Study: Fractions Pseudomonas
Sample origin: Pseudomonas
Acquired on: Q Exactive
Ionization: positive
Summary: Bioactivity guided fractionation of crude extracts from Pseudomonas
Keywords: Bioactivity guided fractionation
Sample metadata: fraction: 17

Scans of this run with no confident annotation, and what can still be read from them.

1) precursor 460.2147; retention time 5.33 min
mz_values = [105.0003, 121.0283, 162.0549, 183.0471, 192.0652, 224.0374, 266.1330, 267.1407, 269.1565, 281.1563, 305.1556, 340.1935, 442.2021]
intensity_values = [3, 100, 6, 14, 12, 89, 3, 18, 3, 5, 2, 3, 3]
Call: Ion C25H34NO5S+, likely [M+H]+ of C25H33NO5S; structure open. Likely class: Benzene and substituted derivatives. (p = 0.86).
Peak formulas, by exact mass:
281.1563 C16H25O2S+ (loss of C9H9NO3)
267.1407 C15H23O2S+ (loss of C10H11NO3)
224.0374 C10H10NO3S+
192.0652 C10H10NO3+
183.0471 C9H11O2S+
162.0549 C9H8NO2+
121.0283 C7H5O2+

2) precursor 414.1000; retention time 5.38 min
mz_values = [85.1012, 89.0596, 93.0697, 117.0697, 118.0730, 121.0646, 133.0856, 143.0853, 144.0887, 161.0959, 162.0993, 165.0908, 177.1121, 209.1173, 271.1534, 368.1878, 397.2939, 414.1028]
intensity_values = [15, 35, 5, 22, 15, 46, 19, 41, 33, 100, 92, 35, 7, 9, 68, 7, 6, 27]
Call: Fragments with one fitting formula: 143.0853 C11H11+, 117.0697 C9H9+, 93.0697 C7H9+, 89.0596 C4H9O2+, 85.1012 C6H13+. Tentative formulas, best first: C13H24N3O8S2+ (score 0.10, explains 95%). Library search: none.

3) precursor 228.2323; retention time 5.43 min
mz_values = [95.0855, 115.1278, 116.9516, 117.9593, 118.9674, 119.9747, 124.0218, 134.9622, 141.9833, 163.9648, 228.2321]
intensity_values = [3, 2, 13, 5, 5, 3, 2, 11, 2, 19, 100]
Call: Likely inorganic or metal-containing ion. (p = 0.80)

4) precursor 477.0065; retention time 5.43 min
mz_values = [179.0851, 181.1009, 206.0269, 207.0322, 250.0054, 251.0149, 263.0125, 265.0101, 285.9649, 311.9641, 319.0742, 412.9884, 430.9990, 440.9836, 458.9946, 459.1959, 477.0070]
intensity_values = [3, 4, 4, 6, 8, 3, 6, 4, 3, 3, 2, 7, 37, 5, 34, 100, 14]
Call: Losses from the precursor: H2O to 458.9946, CH2O2 to 430.9990. Formula: undetermined. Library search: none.

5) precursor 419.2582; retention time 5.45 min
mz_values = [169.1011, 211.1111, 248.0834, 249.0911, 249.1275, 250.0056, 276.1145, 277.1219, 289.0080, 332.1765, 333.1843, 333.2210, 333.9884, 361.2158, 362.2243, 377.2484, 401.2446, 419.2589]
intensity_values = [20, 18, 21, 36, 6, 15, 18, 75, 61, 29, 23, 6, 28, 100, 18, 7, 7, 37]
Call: Tentative composition C28H35O3+. (p = 0.77).
Peak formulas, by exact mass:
419.2589 precursor
377.2484 C26H33O2+ (loss of C2H2O)
362.2243 C25H30O2+•
361.2158 C25H29O2+ (loss of C3H6O)
333.2210 C24H29O+ (loss of C4H6O2)
333.1843 C23H25O2+ (loss of C5H10O)
332.1765 C23H24O2+•
277.1219 C19H17O2+ (loss of C9H18O)
276.1145 C19H16O2+•
249.1275 C18H17O+ (loss of C10H18O2)
249.0911 C17H13O2+ (loss of C11H22O)
248.0834 C17H12O2+•
211.1111 C15H15O+
169.1011 C13H13+

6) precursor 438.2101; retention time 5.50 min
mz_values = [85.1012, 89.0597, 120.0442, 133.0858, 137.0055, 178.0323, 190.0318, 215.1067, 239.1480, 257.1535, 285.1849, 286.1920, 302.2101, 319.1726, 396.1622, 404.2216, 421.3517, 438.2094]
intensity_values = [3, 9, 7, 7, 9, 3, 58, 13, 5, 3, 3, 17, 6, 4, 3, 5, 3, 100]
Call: Tentative composition C26H32NO3S+. This ion alone may not settle the call. (p = 0.66).
Peak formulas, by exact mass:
438.2094 precursor
404.2216 C26H30NO3+ (loss of H2S)
396.1622 C23H26NO3S+ (loss of C3H6)
319.1726 C19H27O2S+ (loss of C7H5NO)
302.2101 C19H28NO2+ (loss of C7H4OS)
286.1920 C19H26O2+•
285.1849 C19H25O2+ (loss of C7H7NOS)
257.1535 C17H21O2+ (loss of C9H11NOS)
215.1067 C14H15O2+
190.0318 C10H8NOS+
178.0323 C9H8NOS+
137.0055 C7H5OS+
120.0442 C7H6NO+
85.1012 C6H13+

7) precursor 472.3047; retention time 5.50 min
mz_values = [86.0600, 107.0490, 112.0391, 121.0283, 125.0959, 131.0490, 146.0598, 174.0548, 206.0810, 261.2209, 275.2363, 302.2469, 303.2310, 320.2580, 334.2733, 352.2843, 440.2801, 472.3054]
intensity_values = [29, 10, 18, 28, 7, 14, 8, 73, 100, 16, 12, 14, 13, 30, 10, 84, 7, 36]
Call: Tentative composition C28H42NO5+. (p = 0.84).
Peak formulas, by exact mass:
472.3054 precursor
440.2801 C27H38NO4+ (loss of CH4O)
352.2843 C21H38NO3+ (loss of C7H4O2)
334.2733 C21H36NO2+ (loss of C7H6O3)
320.2580 C20H34NO2+ (loss of C8H8O3)
303.2310 C20H31O2+ (loss of C8H11NO3)
302.2469 C20H32NO+ (loss of C8H10O4)
275.2363 C19H31O+ (loss of C9H11NO4)
261.2209 C18H29O+
206.0810 C11H12NO3+
174.0548 C10H8NO2+
146.0598 C9H8NO+
131.0490 C9H7O+
125.0959 C8H13O+
121.0283 C7H5O2+
112.0391 C5H6NO2+
107.0490 C7H7O+
86.0600 C4H8NO+

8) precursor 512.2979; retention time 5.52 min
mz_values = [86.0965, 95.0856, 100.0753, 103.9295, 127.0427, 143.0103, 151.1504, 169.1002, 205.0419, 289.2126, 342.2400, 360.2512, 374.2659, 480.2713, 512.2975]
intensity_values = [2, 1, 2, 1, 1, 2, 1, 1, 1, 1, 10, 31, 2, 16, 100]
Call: Losses from the precursor: CH4O to 480.2713. Fragments with one fitting formula: 86.0965 C5H12N+. Tentative formulas, best first: C28H43NNaO6+ (score 0.14, explains 84%). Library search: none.

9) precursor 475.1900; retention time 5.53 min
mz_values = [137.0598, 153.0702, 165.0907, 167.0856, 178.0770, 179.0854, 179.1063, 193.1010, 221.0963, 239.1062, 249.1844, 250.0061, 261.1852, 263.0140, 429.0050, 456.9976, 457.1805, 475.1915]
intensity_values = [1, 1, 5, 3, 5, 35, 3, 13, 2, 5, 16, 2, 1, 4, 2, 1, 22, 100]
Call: Losses from the precursor: H2O to 457.1805. Tentative formulas, best first: C32H27O4+ (score 0.72, explains 83%); C20H31N2O11+ (score 0.15, explains 92%); C18H32N2NaO11+ (score 0.08, explains 92%). Under C32H27O4+: fragment formulas: 457.1805 C32H25O3+, 239.1062 C16H15O2+, 221.0963 C16H13O+, 193.1010 C15H13+, 179.1063 C11H15O2+, 179.0854 C14H11+, 167.0856 C13H11+, 165.0907 C10H13O2+. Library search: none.

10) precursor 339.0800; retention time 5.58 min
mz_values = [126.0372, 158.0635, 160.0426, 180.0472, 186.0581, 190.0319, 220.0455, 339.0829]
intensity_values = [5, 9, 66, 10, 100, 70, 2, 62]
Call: Tentative formulas, best first: C18H15N2O3S+ (score 0.72, explains 79%). The first would be C18H14N2O3S as [M+H]+. Under C18H15N2O3S+: main product ions: 190.0319 C10H8NOS+, 180.0472 C9H10NOS+, 126.0372 C6H8NS+. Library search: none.

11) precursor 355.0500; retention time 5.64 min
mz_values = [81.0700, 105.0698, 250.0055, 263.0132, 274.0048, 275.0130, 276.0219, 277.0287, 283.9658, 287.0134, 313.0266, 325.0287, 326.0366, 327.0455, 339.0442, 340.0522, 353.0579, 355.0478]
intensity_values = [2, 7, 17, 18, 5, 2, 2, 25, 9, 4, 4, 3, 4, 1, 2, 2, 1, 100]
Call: Fragments with one fitting formula: 105.0698 C8H9+, 81.0700 C6H9+. Formula: undetermined. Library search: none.

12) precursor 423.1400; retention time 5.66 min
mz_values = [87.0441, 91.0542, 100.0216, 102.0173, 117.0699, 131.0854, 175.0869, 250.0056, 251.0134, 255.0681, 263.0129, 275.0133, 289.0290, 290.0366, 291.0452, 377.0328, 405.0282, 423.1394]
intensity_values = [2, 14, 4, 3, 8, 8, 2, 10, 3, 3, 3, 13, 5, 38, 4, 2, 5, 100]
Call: Fragments with one fitting formula: 131.0854 C10H11+, 117.0699 C9H9+, 91.0542 C7H7+, 87.0441 C4H7O2+. Formula: undetermined. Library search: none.

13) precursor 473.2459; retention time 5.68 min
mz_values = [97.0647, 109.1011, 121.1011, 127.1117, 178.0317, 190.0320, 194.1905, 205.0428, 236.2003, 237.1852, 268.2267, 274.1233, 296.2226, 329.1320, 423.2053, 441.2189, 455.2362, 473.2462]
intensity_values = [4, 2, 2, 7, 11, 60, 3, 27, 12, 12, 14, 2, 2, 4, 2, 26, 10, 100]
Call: Losses from the precursor: H2O to 455.2362, CH4O to 441.2189. Tentative formulas, best first: C26H37N2O4S+ (score 0.64, explains 97%). The first would be C26H36N2O4S as [M+H]+. Under C26H37N2O4S+: assigned ions: 455.2362 C26H35N2O3S+, 441.2189 C25H33N2O3S+, 329.1320 C18H21N2O2S+, 268.2267 C16H30NO2+, 237.1852 C15H25O2+, 236.2003 C15H26NO+, 205.0428 C10H9N2OS+, 194.1905 C13H24N+, 190.0320 C10H8NOS+, 178.0317 C9H8NOS+, 127.1117 C8H15O+, 97.0647 C6H9O+. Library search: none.

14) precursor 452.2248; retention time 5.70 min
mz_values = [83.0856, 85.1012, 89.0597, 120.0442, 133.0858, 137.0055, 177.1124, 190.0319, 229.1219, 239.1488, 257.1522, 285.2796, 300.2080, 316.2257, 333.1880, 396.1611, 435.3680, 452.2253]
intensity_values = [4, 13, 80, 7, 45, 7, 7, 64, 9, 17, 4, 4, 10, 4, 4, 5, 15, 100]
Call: Fragments with one fitting formula: 133.0858 C6H13O3+, 89.0597 C4H9O2+, 85.1012 C6H13+. Tentative formulas, best first: C21H35NNaO8+ (score 0.11, explains 85%). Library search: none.

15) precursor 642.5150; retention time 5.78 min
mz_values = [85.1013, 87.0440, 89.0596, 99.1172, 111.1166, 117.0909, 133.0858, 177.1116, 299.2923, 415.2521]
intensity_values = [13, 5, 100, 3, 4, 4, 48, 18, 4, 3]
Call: Tentatively CCCCCCCCCCCCCCCOCCOCCOCCOCCOCCOCCOCCOCCOCCO or a related isomer (C33H68O10, [M+NH4]+). Likely class: Organooxygen compounds. (p = 0.50).
Chance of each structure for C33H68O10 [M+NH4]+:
50% CCCCCCCCCCCCCCCOCCOCCOCCOCCOCCOCCOCCOCCOCCO
50% something else
Peak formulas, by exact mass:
177.1116 C8H17O4+
133.0858 C6H13O3+
117.0909 C6H13O2+
111.1166 C8H15+
89.0596 C4H9O2+
87.0440 C4H7O2+
85.1013 C6H13+

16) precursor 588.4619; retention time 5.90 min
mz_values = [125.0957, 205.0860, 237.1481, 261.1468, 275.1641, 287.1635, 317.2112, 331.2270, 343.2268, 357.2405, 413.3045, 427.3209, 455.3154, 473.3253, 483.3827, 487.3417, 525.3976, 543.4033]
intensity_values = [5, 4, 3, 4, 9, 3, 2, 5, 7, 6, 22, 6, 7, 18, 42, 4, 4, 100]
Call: Tentative composition C36H62NO5+. (p = 0.81).
Peak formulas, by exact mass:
543.4033 C34H55O5+ (loss of C2H7N)
483.3827 C32H51O3+ (loss of C4H11NO2)
473.3253 C29H45O5+ (loss of C7H17N)
427.3209 C28H43O3+ (loss of C8H19NO2)
413.3045 C27H41O3+ (loss of C9H21NO2)
357.2405 C23H33O3+
343.2268 C22H31O3+
331.2270 C21H31O3+
275.1641 C17H23O3+
125.0957 C8H13O+

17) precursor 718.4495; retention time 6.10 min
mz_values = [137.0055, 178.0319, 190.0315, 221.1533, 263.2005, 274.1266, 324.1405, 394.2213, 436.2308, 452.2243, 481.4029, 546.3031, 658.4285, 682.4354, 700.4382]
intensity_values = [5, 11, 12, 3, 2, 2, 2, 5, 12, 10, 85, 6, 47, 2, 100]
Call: Losses from the precursor: H2O to 700.4382, C2H4O2 to 658.4285. Tentative formulas, best first: C38H65NNaO10+ (score 0.66, explains 94%). The first would be C38H65NO10 as [M+Na]+. Under C38H65NNaO10+: fragment formulas: 700.4382 C38H63NNaO9+, 546.3031 C28H45NNaO8+, 452.2243 C21H35NNaO8+, 190.0315 C4H9NNaO6+, 178.0319 C3H9NNaO6+. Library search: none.

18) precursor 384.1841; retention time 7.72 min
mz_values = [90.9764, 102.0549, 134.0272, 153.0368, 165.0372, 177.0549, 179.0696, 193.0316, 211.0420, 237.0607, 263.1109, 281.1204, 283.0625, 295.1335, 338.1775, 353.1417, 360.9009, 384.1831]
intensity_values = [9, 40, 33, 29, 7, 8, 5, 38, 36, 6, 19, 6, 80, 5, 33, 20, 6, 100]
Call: Tentative composition C19H30NO5S+. (p = 0.65).
Peak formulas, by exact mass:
384.1831 precursor
353.1417 C18H25O5S+ (loss of CH5N)
338.1775 C18H28NO3S+ (loss of CH2O2)
283.0625 C13H15O5S+ (loss of C6H15N)
281.1204 C15H21O3S+ (loss of C4H9NO2)
263.1109 C15H19O2S+ (loss of C4H11NO3)
211.0420 C10H11O3S+ (loss of C9H19NO2)
193.0316 C10H9O2S+ (loss of C9H21NO3)
179.0696 C10H11O3+
177.0549 C10H9O3+
165.0372 C9H9OS+
153.0368 C8H9OS+
134.0272 C4H8NO2S+
102.0549 C4H8NO2+
